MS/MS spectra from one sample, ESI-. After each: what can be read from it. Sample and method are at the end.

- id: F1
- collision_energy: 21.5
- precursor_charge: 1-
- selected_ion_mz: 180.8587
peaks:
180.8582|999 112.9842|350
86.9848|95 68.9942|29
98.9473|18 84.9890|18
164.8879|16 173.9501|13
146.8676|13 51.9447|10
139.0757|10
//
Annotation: Likely inorganic or metal-containing ion. Estimated probability 0.80. The spectrum may be mixed. RT = 30.0 min

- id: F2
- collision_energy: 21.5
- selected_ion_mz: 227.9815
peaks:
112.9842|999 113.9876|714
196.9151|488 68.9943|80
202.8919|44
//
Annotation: Likely inorganic or metal-containing ion. Estimated probability 0.80. RT = 30.0 min

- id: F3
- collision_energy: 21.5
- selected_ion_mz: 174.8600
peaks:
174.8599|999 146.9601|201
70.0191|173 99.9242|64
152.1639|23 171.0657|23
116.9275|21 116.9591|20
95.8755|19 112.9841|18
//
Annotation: Likely inorganic or metal-containing ion. Estimated probability 0.80. The spectrum may be mixed. RT = 30.0 min

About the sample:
Organism: Solanum lycopersicum
Instrument: Thermo Q Exactive Plus Orbitrap
Run details: extract: isopropanol/chloroform/methanol lipid extraction; treatment: control (no waterlogging); strain: Moneymaker; method: C30 reversed phase, negative mode; material: roots; chromatography: Reversed phase; Thermo Accucore C30 (150 x 2.1mm,2.6um)
Project: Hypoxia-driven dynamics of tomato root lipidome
